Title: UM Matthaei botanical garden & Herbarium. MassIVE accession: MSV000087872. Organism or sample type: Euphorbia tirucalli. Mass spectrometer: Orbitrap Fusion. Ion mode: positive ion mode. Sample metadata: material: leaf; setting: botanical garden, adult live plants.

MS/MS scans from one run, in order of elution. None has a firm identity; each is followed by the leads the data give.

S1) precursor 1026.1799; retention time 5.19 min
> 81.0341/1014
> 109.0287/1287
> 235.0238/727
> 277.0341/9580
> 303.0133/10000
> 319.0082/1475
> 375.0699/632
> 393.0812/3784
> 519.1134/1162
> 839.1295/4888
Best ion formula, uncertain: C45H40NO27+. Class: Tannins.
Annotated peaks: m/z 81.0341 C5H5O+; m/z 109.0287 C6H5O2+; m/z 235.0238 C11H7O6+; m/z 277.0341 C13H9O7+; m/z 393.0812 C18H17O10+; m/z 519.1134 C24H23O13+; m/z 839.1295 C38H31O22+

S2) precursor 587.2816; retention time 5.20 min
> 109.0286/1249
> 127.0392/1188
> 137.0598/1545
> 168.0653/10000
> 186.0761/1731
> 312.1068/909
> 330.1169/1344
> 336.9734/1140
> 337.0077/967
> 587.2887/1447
Best ion formula, uncertain: C27H43N2O12+. Another ion of the same compound would help confirm this.
Annotated peaks: m/z 109.0286 C6H5O2+; m/z 137.0598 C8H9O2+; m/z 168.0653 C8H10NO3+; m/z 186.0761 C8H12NO4+; m/z 587.2887 C27H43N2O12+ precursor

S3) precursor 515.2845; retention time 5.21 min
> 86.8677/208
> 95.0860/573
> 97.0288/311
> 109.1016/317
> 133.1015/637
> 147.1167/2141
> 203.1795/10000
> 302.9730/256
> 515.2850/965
Best ion formula, uncertain: C26H43O10+.
Annotated peaks: m/z 95.0860 C7H11+; m/z 133.1015 C10H13+; m/z 147.1167 C11H15+; m/z 203.1795 C15H23+; m/z 515.2850 C26H43O10+ precursor

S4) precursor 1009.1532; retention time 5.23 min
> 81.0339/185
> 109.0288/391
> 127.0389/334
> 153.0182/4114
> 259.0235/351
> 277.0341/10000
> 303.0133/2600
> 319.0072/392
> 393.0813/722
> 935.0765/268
Best ion formula, uncertain: C45H37O27+. Another ion of the same compound would help confirm this.
Annotated peaks: m/z 153.0182 C7H5O4+; m/z 277.0341 C13H9O7+; m/z 393.0813 C18H17O10+

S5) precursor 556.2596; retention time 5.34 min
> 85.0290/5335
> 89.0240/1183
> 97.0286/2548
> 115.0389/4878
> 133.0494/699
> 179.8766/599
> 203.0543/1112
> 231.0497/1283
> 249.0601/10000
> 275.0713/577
Best ion formula, uncertain: C23H42NO14+.
Annotated peaks: m/z 85.0290 C4H5O2+; m/z 89.0240 C3H5O3+; m/z 97.0286 C5H5O2+; m/z 115.0389 C5H7O3+; m/z 133.0494 C5H9O4+; m/z 231.0497 C9H11O7+; m/z 249.0601 C9H13O8+; m/z 275.0713 C18H11O3+

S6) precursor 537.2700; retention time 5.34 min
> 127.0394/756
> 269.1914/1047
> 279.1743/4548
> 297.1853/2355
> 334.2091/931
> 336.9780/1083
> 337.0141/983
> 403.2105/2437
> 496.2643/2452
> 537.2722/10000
Best ion formula, uncertain: C28H41O10+.

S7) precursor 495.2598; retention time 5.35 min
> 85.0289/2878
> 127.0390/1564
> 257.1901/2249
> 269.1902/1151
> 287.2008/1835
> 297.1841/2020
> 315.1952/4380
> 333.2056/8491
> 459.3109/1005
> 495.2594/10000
C26H39O9+; most likely C26H38O9 as [M+H]+. No structure assigned.
Annotated peaks: m/z 85.0289 C4H5O2+; m/z 257.1901 C18H25O+; m/z 269.1902 C19H25O+; m/z 287.2008 C19H27O2+; m/z 315.1952 C20H27O3+; m/z 333.2056 C20H29O4+; m/z 495.2594 C26H39O9+ precursor

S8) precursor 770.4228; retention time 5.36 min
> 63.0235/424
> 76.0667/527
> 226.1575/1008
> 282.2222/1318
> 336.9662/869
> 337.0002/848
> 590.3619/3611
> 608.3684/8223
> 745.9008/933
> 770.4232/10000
Precursor loses C6H10O5 to 608.3684, C6H12O6 to 590.3619. Small ions: 63.0235 C5H3+.

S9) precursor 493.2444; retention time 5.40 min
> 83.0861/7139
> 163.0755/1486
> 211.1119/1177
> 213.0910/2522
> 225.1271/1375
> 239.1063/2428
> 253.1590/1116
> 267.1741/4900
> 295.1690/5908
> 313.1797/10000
C26H37O9+; most likely C26H36O9 as [M+H]+. No structure assigned.
Annotated peaks: m/z 83.0861 C6H11+; m/z 163.0755 C10H11O2+; m/z 211.1119 C15H15O+; m/z 213.0910 C14H13O2+; m/z 225.1271 C16H17O+; m/z 239.1063 C16H15O2+; m/z 253.1590 C18H21O+; m/z 267.1741 C19H23O+; m/z 295.1690 C20H23O2+; m/z 313.1797 C20H25O3+

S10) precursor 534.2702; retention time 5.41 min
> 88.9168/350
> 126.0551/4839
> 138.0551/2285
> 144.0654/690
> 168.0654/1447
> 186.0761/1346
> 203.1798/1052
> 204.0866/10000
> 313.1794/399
C28H40NO9+; most likely C28H39NO9 as [M+H]+. No structure assigned.
Annotated peaks: m/z 126.0551 C6H8NO2+; m/z 138.0551 C7H8NO2+; m/z 144.0654 C6H10NO3+; m/z 168.0654 C8H10NO3+; m/z 186.0761 C8H12NO4+; m/z 203.1798 C15H23+; m/z 204.0866 C8H14NO5+

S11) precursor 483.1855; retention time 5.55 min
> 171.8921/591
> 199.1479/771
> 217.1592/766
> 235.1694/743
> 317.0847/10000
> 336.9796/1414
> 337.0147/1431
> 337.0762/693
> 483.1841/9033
Tentative formulas, best first: C21H32NaO11+ 0.24.

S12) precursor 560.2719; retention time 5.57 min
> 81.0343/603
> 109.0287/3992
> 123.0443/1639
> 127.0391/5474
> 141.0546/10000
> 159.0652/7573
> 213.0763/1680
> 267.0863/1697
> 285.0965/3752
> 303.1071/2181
C26H42NO12+; most likely C26H38O12 as [M+NH4]+. No structure assigned.
Annotated peaks: m/z 81.0343 C5H5O+; m/z 109.0287 C6H5O2+; m/z 123.0443 C7H7O2+; m/z 141.0546 C7H9O3+; m/z 159.0652 C7H11O4+; m/z 213.0763 C10H13O5+; m/z 267.0863 C13H15O6+; m/z 285.0965 C13H17O7+; m/z 303.1071 C13H19O8+

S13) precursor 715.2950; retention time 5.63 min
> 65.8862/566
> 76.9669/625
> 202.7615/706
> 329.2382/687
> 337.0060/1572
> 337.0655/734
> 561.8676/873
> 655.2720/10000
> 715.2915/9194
Best ion formula, uncertain: C35H48NaO14+.
Annotated peaks: m/z 337.0060 C10H9O13+; m/z 655.2720 C33H44NaO12+; m/z 715.2915 C35H48NaO14+ precursor

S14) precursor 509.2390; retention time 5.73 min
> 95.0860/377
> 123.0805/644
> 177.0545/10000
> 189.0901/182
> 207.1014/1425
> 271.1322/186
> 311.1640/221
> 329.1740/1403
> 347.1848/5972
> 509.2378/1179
Best ion formula, uncertain: C26H37O10+.
Annotated peaks: m/z 123.0805 C8H11O+; m/z 177.0545 C10H9O3+; m/z 207.1014 C12H15O3+; m/z 347.1848 C20H27O5+; m/z 509.2378 C26H37O10+ precursor

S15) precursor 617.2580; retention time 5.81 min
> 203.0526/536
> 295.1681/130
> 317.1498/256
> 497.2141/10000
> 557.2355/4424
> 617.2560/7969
Best ion formula, uncertain: C30H42NaO12+. Class: Prenol lipids.
Annotated peaks: m/z 203.0526 C6H12NaO6+; m/z 497.2141 C26H34NaO8+; m/z 557.2355 C28H38NaO10+; m/z 617.2560 C30H42NaO12+ precursor

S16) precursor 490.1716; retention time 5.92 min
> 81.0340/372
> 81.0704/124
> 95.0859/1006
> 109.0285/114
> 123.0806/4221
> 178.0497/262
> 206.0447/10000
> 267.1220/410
Tentative formulas, best first: C24H28NO10+ 0.90. Under C24H28NO10+: fragment formulas: 206.0447 C10H8NO4+, 123.0806 C8H11O+, 95.0859 C7H11+.

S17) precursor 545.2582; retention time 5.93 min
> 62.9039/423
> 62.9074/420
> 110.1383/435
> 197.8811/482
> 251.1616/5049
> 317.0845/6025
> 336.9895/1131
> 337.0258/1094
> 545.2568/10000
Best ion formula, uncertain: C24H42NaO12+.
Chance of each structure for C24H42O12 [M+Na]+: CC1=CC(O)CC(C)(C)C1(O)CCC(C)OC1OC(COC2OCC(O)(CO)C2O)C(O)C(O)C1O, p=17%; other, p=83%
Annotated peaks: m/z 251.1616 C13H24NaO3+; m/z 317.0845 C11H18NaO9+; m/z 545.2568 C24H42NaO12+ precursor

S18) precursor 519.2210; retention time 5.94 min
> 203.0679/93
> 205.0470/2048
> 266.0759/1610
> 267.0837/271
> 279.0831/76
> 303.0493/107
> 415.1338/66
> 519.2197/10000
Best ion formula, uncertain: C25H36NaO10+. This scan alone may not settle the call.
Annotated peaks: m/z 203.0679 C10H12NaO3+; m/z 205.0470 C9H10NaO4+; m/z 266.0759 C11H15NaO6+•; m/z 267.0837 C11H16NaO6+; m/z 303.0493 C13H12NaO7+; m/z 519.2197 C25H36NaO10+ precursor

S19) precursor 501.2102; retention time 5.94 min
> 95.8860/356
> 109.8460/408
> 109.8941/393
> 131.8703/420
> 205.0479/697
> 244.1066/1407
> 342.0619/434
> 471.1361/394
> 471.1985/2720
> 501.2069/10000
Tentative formulas, best first: C20H38O12P+ 0.29.

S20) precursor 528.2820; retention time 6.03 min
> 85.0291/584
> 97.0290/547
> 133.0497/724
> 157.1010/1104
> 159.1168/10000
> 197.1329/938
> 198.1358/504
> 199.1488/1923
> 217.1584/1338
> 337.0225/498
C26H42NO10+; most likely C26H38O10 as [M+NH4]+. No structure assigned.
Annotated peaks: m/z 85.0291 C4H5O2+; m/z 97.0290 C5H5O2+; m/z 133.0497 C5H9O4+; m/z 157.1010 C12H13+; m/z 159.1168 C12H15+; m/z 197.1329 C15H17+; m/z 199.1488 C15H19+; m/z 217.1584 C15H21O+

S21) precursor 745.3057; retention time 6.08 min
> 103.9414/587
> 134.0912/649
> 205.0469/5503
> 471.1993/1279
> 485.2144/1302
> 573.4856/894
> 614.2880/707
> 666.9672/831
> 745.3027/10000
Best ion formula, uncertain: C36H50NaO15+. This scan alone may not settle the call.
Annotated peaks: m/z 205.0469 C9H10NaO4+; m/z 471.1993 C24H32NaO8+; m/z 485.2144 C25H34NaO8+; m/z 745.3027 C36H50NaO15+ precursor

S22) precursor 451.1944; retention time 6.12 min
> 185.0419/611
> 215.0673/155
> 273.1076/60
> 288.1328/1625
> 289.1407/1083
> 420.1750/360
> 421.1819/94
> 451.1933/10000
[M+Na]+ of C21H32O9; a weak lead is CCCCOCC=Cc1cc(OC)c(OC2OC(CO)C(O)C(O)C2O)c(OC)c1 or something close to it.
Chance of each structure for C21H32O9 [M+Na]+: CCCCOCC=Cc1cc(OC)c(OC2OC(CO)C(O)C(O)C2O)c(OC)c1, p=65%; other, p=35%
Annotated peaks: m/z 185.0419 C6H10NaO5+; m/z 288.1328 C15H21NaO4+•; m/z 289.1407 C15H22NaO4+; m/z 420.1750 C20H29NaO8+•; m/z 451.1933 C21H32NaO9+ precursor

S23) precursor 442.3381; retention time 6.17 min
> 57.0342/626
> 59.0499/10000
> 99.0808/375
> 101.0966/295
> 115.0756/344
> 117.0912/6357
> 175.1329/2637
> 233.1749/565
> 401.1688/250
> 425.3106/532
[M+NH4]+ of C21H44O8, probably PPG (7), CC(O)COC(C)COC(C)COC(C)COC(C)COC(C)COC(C)CO.
Chance of each structure for C21H44O8 [M+NH4]+: PPG (7), CC(O)COC(C)COC(C)COC(C)COC(C)COC(C)COC(C)CO, p=86%; CC(O)COCC(C)OCC(C)OCC(C)OCC(C)OCC(C)OCC(C)O, p=3%; other, p=11%
Annotated peaks: m/z 57.0342 C3H5O+; m/z 59.0499 C3H7O+; m/z 117.0912 C6H13O2+; m/z 175.1329 C9H19O3+; m/z 233.1749 C12H25O4+; m/z 425.3106 C21H45O8+

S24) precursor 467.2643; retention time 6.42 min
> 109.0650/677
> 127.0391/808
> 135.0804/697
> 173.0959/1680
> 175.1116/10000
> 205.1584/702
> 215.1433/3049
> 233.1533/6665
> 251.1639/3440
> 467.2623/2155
Best ion formula, uncertain: C25H39O8+. Class: Prenol lipids.
Annotated peaks: m/z 109.0650 C7H9O+; m/z 135.0804 C9H11O+; m/z 173.0959 C12H13O+; m/z 175.1116 C12H15O+; m/z 205.1584 C14H21O+; m/z 215.1433 C15H19O+; m/z 233.1533 C15H21O2+; m/z 251.1639 C15H23O3+; m/z 467.2623 C25H39O8+ precursor

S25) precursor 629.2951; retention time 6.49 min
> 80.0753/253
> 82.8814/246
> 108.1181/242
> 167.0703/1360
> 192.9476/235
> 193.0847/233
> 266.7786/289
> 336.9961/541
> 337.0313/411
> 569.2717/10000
Best ion formula, uncertain: C32H46NaO11+. Another ion of the same compound would help confirm this.
Annotated peaks: m/z 167.0703 C9H11O3+; m/z 569.2717 C30H42NaO9+

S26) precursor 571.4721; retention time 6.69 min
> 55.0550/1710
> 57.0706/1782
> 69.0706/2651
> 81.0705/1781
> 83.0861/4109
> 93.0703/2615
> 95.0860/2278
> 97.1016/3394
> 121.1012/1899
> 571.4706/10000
Best ion formula, uncertain: C37H63O4+.
Annotated peaks: m/z 55.0550 C4H7+; m/z 57.0706 C4H9+; m/z 69.0706 C5H9+; m/z 81.0705 C6H9+; m/z 83.0861 C6H11+; m/z 93.0703 C7H9+; m/z 95.0860 C7H11+; m/z 97.1016 C7H13+; m/z 121.1012 C9H13+; m/z 571.4706 C37H63O4+ precursor

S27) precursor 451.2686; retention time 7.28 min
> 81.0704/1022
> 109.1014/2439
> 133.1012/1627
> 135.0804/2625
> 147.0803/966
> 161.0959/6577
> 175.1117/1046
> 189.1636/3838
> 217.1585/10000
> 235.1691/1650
Best ion formula, uncertain: C25H39O7+.
Annotated peaks: m/z 81.0704 C6H9+; m/z 109.1014 C8H13+; m/z 133.1012 C10H13+; m/z 135.0804 C9H11O+; m/z 147.0803 C10H11O+; m/z 161.0959 C11H13O+; m/z 175.1117 C12H15O+; m/z 189.1636 C14H21+; m/z 217.1585 C15H21O+; m/z 235.1691 C15H23O2+

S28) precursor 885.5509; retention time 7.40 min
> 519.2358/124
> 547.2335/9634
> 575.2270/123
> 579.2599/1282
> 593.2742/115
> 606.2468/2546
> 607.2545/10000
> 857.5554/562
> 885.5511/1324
[M+H]+ of C55H72N4O6; a weak lead is Pheophytin-b, C=Cc1c(C)c2cc3nc(c4c5[nH]c(cc6nc(cc1[nH]2)C(C=O)=C6CC)c(C)c5C(=O)C4C(=O)OC)C(CCC(=O)OCC=C(C)CCCC(C)CCCC(C)CCCC(C)C)C3C or something close to it.
Chance of each structure for C55H72N4O6 [M+H]+: Pheophytin-b, C=Cc1c(C)c2cc3nc(c4c5[nH]c(cc6nc(cc1[nH]2)C(C=O)=C6CC)c(C)c5C(=O)C4C(=O)OC)C(CCC(=O)OCC=C(C)CCCC(C)CCCC(C)CCCC(C)C)C3C, p=67%; other, p=33%
Annotated peaks: m/z 547.2335 C33H31N4O4+; m/z 579.2599 C34H35N4O5+; m/z 606.2468 C35H34N4O6+•; m/z 607.2545 C35H35N4O6+; m/z 885.5511 C55H73N4O6+ precursor

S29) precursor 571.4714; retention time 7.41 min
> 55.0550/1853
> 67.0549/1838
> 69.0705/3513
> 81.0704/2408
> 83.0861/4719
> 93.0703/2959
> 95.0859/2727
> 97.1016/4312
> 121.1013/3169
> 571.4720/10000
Best ion formula, uncertain: C37H63O4+.
Annotated peaks: m/z 55.0550 C4H7+; m/z 67.0549 C5H7+; m/z 69.0705 C5H9+; m/z 81.0704 C6H9+; m/z 83.0861 C6H11+; m/z 93.0703 C7H9+; m/z 95.0859 C7H11+; m/z 97.1016 C7H13+; m/z 121.1013 C9H13+; m/z 571.4720 C37H63O4+ precursor

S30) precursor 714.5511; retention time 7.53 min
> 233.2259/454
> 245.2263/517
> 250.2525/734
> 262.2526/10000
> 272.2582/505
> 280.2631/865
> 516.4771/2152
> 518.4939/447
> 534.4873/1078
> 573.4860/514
Tentatively the lipid HexCer 34:2;O3 (C40H75NO9, [M+H]+).
Annotated peaks: m/z 233.2259 C17H29+; m/z 245.2263 C18H29+; m/z 250.2525 C17H32N+; m/z 262.2526 C18H32N+; m/z 272.2582 C16H34NO2+; m/z 280.2631 C18H34NO+; m/z 516.4771 C34H62NO2+; m/z 518.4939 C34H64NO2+; m/z 534.4873 C34H64NO3+

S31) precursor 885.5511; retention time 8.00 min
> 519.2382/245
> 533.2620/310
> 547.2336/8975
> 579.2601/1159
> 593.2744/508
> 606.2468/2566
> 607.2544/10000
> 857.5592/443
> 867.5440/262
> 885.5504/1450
[M+H]+ of C55H72N4O6; a weak lead is Pheophytin-b, C=Cc1c(C)c2cc3nc(c4c5[nH]c(cc6nc(cc1[nH]2)C(C=O)=C6CC)c(C)c5C(=O)C4C(=O)OC)C(CCC(=O)OCC=C(C)CCCC(C)CCCC(C)CCCC(C)C)C3C or something close to it. Class: Tetrapyrroles and derivatives.
Chance of each structure for C55H72N4O6 [M+H]+: Pheophytin-b, C=Cc1c(C)c2cc3nc(c4c5[nH]c(cc6nc(cc1[nH]2)C(C=O)=C6CC)c(C)c5C(=O)C4C(=O)OC)C(CCC(=O)OCC=C(C)CCCC(C)CCCC(C)CCCC(C)C)C3C, p=67%; other, p=33%
Annotated peaks: m/z 547.2336 C33H31N4O4+; m/z 579.2601 C34H35N4O5+; m/z 606.2468 C35H34N4O6+•; m/z 607.2544 C35H35N4O6+; m/z 857.5592 C54H73N4O5+; m/z 885.5504 C55H73N4O6+ precursor

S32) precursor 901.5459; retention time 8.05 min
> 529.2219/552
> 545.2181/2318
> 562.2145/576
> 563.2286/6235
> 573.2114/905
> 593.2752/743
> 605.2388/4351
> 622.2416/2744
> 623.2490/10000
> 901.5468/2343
Best ion formula, uncertain: C55H73N4O7+.
Chance of each structure for C55H72N4O7 [M+H]+: C=CC1=C(C)C2=NC1=CC1=NC(=C(CC)C1=CO)C=c1[nH]c3c(c1C)C(=O)C(O)(C(=O)OC)C=3C1=NC(=C2)C(C)C1CCC(=O)OCC=C(C)CCCC(C)CCCC(C)CCCC(C)C, p=50%; other, p=50%
Annotated peaks: m/z 529.2219 C32H33O7+; m/z 545.2181 C33H29N4O4+; m/z 563.2286 C33H31N4O5+; m/z 593.2752 C35H37N4O5+; m/z 605.2388 C35H33N4O6+; m/z 622.2416 C35H34N4O7+•; m/z 623.2490 C35H35N4O7+; m/z 901.5468 C55H73N4O7+ precursor

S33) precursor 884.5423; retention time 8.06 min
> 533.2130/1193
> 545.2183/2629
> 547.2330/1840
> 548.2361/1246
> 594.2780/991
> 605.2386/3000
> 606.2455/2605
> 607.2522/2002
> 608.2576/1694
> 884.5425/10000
Best ion formula, uncertain: C55H71N4O6+. What was isolated is the M+1 isotope of that ion.

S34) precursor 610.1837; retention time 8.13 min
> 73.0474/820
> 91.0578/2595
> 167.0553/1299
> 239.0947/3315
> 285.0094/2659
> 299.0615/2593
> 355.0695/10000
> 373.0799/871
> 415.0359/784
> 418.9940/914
Likely siloxane background ion.

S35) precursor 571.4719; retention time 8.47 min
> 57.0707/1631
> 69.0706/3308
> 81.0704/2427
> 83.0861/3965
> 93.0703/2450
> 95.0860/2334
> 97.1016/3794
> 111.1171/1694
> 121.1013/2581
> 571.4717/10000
Best ion formula, uncertain: C37H63O4+.
Annotated peaks: m/z 57.0707 C4H9+; m/z 69.0706 C5H9+; m/z 81.0704 C6H9+; m/z 83.0861 C6H11+; m/z 93.0703 C7H9+; m/z 95.0860 C7H11+; m/z 97.1016 C7H13+; m/z 111.1171 C8H15+; m/z 121.1013 C9H13+; m/z 571.4717 C37H63O4+ precursor
